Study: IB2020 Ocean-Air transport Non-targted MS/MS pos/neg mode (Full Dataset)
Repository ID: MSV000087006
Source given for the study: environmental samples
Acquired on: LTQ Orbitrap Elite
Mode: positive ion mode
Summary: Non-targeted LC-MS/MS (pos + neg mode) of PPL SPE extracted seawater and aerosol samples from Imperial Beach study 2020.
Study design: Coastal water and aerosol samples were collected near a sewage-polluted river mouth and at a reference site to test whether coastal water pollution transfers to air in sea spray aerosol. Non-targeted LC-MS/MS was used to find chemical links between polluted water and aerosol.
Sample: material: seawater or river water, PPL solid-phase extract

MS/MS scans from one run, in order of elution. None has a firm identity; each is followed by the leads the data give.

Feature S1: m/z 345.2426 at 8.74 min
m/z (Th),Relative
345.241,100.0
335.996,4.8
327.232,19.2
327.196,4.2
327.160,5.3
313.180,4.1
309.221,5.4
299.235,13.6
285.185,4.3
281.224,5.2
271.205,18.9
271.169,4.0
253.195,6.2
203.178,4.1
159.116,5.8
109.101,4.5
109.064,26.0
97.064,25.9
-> Likely formula C22H32O3 ([M+H]+, ion C22H33O3+). (p = 0.84).
Peaks:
97.064 = C6H9O+
109.064 = C7H9O+
109.101 = C8H13+
159.116 = C12H15+
253.195 = C19H25+ (loss of C3H8O3)
271.169 = C18H23O2+ (loss of C4H10O)
271.205 = C19H27O+ (loss of C3H6O2)
299.235 = C21H31O+ (loss of CH2O2)
309.221 = C22H29O+ (loss of 2 H2O)
345.241 = C22H33O3+ (precursor)
Possible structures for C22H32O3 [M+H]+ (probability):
3-oxo-23,24-bisnor-4-cholenoate, CC(C(=O)O)C1CCC2C3CCC4=CC(=O)CCC4(C)C3CCC12C 42%
CCC1CC2C3CCC4=CC(=O)CCC4C3CCC2(C)C1C(=O)CO 14%
CC(O)(C=O)C1CCC2C3CCC4=CC(=O)CCC4(C)C3CCC21C 6%
Testosterone propionate, CCC(=O)OC1CCC2C3CCC4=CC(=O)CCC4(C)C3CCC12C 6%
something else 32%

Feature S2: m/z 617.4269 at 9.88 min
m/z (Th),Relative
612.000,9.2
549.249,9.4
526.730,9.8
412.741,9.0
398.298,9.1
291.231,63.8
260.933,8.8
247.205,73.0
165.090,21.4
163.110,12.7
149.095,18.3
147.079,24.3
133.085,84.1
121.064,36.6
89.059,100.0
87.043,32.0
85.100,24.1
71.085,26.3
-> Likely Nonoxynol-9, CCCCCCCCCc1ccc(OCCOCCOCCOCCOCCOCCOCCOCCOCCO)cc1 (C33H60O10, [M+H]+). (p = 0.72).
Peaks:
71.085 = C5H11+
85.100 = C6H13+
87.043 = C4H7O2+
89.059 = C4H9O2+
121.064 = C8H9O+
133.085 = C6H13O3+
147.079 = C10H11O+
149.095 = C10H13O+
163.110 = C11H15O+
165.090 = C10H13O2+
247.205 = C17H27O+
291.231 = C19H31O2+
Possible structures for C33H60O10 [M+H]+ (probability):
Nonoxynol-9, CCCCCCCCCc1ccc(OCCOCCOCCOCCOCCOCCOCCOCCOCCO)cc1 72%
CCC(C)CC(C)(CC)c1ccc(OCCOCCOCCOCCOCCOCCOCCOCCOCCO)cc1 4%
something else 24%

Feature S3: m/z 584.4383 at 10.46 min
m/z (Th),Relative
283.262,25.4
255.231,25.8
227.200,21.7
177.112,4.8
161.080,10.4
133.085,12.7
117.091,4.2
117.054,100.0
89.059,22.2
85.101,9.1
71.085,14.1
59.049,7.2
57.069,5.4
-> Tentatively CCCCCCCCCCCCOCCOCCOCCOCCOCCOCCOCCOCC(=O)OC or a related isomer (C29H58O10, [M+NH4]+). Class: Carboxylic acids and derivatives. (p = 0.57).
Peaks:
57.069 = C4H9+
59.049 = C3H7O+
71.085 = C5H11+
85.101 = C6H13+
89.059 = C4H9O2+
117.054 = C5H9O3+
117.091 = C6H13O2+
133.085 = C6H13O3+
161.080 = C7H13O4+
177.112 = C8H17O4+
227.200 = C14H27O2+
255.231 = C16H31O2+
283.262 = C18H35O2+
Possible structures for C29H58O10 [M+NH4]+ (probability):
CCCCCCCCCCCCOCCOCCOCCOCCOCCOCCOCCOCC(=O)OC 57%
something else 43%

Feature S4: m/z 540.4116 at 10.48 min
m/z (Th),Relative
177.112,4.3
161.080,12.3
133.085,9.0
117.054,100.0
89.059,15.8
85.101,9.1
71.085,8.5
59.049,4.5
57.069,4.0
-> Likely CCCCCCCCCCCCOCCOCCOCCOCCOCCOCCOCC(=O)OC or a close isomer (C27H54O9, [M+NH4]+). (p = 0.75).
Peaks:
57.069 = C4H9+
59.049 = C3H7O+
71.085 = C5H11+
85.101 = C6H13+
89.059 = C4H9O2+
117.054 = C5H9O3+
133.085 = C6H13O3+
161.080 = C7H13O4+
177.112 = C8H17O4+
Possible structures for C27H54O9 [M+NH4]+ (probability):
CCCCCCCCCCCCOCCOCCOCCOCCOCCOCCOCC(=O)OC 75%
something else 25%

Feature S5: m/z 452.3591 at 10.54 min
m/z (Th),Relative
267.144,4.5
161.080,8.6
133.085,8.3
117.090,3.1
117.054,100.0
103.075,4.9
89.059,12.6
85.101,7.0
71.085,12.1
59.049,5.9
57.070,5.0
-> Tentatively CCCCCCCCCCCCOCCOCCOCCOCCOCC(=O)OC or a related isomer (C23H46O7, [M+NH4]+). Class: Carboxylic acids and derivatives. (p = 0.61).
Peaks:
57.070 = C4H9+
59.049 = C3H7O+
71.085 = C5H11+
85.101 = C6H13+
89.059 = C4H9O2+
103.075 = C5H11O2+
117.054 = C5H9O3+
133.085 = C6H13O3+
161.080 = C7H13O4+
267.144 = C11H23O7+
Possible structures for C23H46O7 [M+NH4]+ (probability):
CCCCCCCCCCCCOCCOCCOCCOCCOCC(=O)OC 61%
CCCCCCCCCCCCOCCOCCOCCOCCOCCC(=O)O 4%
something else 35%

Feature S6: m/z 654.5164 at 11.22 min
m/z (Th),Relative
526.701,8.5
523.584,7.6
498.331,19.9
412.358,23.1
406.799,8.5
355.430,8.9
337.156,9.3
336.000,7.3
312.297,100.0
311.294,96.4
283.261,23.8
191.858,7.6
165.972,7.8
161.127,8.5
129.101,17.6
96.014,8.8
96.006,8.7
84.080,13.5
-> Best ion formula, uncertain: C34H72NO10+.

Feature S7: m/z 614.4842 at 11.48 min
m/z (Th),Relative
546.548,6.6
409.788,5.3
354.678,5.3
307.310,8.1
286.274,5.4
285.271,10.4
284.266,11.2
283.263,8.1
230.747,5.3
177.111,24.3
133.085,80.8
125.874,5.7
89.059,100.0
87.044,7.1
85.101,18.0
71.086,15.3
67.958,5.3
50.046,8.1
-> Likely formula C31H64O10 ([M+NH4]+, ion C31H68NO10+). (p = 0.79).
Peaks:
71.086 = C5H11+
85.101 = C6H13+
87.044 = C4H7O2+
89.059 = C4H9O2+
133.085 = C6H13O3+
177.111 = C8H17O4+
283.263 = C18H35O2+
Possible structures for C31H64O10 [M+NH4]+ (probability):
CCCCCCCCCCCCCOCCOCCOCCOCCOCCOCCOCCOCCOCCO 21%
something else 79%

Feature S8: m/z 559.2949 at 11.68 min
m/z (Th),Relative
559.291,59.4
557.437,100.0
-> Best ion formula, uncertain: C33H45NaO4P+. Another ion of the same compound would help confirm this.

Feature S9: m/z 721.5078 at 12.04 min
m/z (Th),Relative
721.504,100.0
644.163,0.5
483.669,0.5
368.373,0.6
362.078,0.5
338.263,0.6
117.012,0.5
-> Composition C36H74NaO12+; not identified further. Another ion of the same compound would help confirm this.

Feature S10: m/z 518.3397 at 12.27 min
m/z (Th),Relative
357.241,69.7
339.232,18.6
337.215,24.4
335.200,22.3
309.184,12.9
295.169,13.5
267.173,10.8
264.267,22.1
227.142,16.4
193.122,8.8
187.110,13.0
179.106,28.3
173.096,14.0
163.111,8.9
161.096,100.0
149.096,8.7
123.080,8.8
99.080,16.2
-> By mass alone: 163.111 C11H15O+, 149.096 C10H13O+, 123.080 C8H11O+, 99.080 C6H11O+. Tentative formulas, best first: C30H49NO4P+ 0.43.

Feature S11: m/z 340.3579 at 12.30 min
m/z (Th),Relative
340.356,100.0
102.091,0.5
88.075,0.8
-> Likely formula C22H45NO ([M+H]+, ion C22H46NO+). (p = 0.88).
Peaks:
88.075 = C4H10NO+
102.091 = C5H12NO+
340.356 = C22H46NO+ (precursor)
Possible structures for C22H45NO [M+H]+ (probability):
Docosanamide, CCCCCCCCCCCCCCCCCCCCCC(N)=O 36%
4-octadecylmorpholine, CCCCCCCCCCCCCCCCCCN1CCOCC1 7%
something else 57%

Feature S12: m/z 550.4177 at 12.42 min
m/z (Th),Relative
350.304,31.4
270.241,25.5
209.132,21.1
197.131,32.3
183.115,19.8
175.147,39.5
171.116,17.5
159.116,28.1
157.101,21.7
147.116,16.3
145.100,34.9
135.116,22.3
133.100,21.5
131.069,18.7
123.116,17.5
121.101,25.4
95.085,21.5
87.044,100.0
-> By mass alone: 171.116 C13H15+, 159.116 C12H15+, 157.101 C12H13+, 147.116 C11H15+, 135.116 C10H15+, 133.100 C10H13+, 131.069 C6H11O3+, 123.116 C9H15+, 121.101 C9H13+, 95.085 C7H11+, 87.044 C4H7O2+.

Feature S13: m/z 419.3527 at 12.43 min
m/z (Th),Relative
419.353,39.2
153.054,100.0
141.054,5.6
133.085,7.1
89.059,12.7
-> Likely formula C27H46O3 ([M+H]+, ion C27H47O3+). (p = 0.87).
Peaks:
141.054 = C7H9O3+
153.054 = C8H9O3+
419.353 = C27H47O3+ (precursor)
Possible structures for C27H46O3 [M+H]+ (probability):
CCCCCCCCCCCCCCCCCCCCC1=CC(=O)C=C(OC)C1=O (in silico) 8%
COc1c(O)cc(O)cc1CCC(C)CCCC(C)CCCC(C)CCC=C(C)C 4%
something else 88%

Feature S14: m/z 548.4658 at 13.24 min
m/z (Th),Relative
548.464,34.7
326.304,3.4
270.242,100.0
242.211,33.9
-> Likely formula C32H63NO4 ([M+Na]+, ion C32H63NNaO4+). Another ion of the same compound would help confirm this. (p = 0.83).
Peaks:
242.211 = C14H28NO2+
270.242 = C16H32NO2+
548.464 = C32H63NNaO4+ (precursor)

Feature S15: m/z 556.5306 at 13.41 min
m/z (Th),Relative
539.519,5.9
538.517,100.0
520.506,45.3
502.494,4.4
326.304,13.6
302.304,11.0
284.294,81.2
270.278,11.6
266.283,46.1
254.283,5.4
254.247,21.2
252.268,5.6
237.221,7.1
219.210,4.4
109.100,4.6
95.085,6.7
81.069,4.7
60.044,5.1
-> Likely the lipid Cer 34:0;O3 (C34H69NO4, [M+H]+). (p = 0.90).
Peaks:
60.044 = C2H6NO+
81.069 = C6H9+
95.085 = C7H11+
109.100 = C8H13+
219.210 = C16H27+
237.221 = C16H29O+
252.268 = C17H34N+
254.247 = C16H32NO+
254.283 = C17H36N+
266.283 = C18H36N+
270.278 = C17H36NO+
284.294 = C18H38NO+
302.304 = C18H40NO2+
326.304 = C20H40NO2+
520.506 = C34H66NO2+ (loss of 2 H2O)
538.517 = C34H68NO3+ (loss of H2O)

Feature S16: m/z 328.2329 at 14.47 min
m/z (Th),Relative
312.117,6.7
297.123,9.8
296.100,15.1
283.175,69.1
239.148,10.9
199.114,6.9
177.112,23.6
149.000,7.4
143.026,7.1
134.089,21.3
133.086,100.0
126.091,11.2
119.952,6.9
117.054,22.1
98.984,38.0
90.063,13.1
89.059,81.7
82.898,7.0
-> Best ion formula, uncertain: C14H34NO7+. (p = 0.67).
Peaks:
89.059 = C4H9O2+
117.054 = C5H9O3+
133.086 = C6H13O3+
177.112 = C8H17O4+
239.148 = C10H23O6+ (loss of C4H11NO)
283.175 = C12H27O7+ (loss of C2H7N)
Possible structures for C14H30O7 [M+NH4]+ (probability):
CCOCCOCCOCCOCCOCCOCCO 34%
something else 66%

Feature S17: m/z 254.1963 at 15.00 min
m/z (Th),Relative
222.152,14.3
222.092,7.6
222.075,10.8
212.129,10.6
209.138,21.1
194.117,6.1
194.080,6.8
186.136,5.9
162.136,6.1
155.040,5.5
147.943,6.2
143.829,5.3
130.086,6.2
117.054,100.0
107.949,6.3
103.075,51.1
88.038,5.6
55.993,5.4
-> Neutral losses: C2H7N to 209.138.
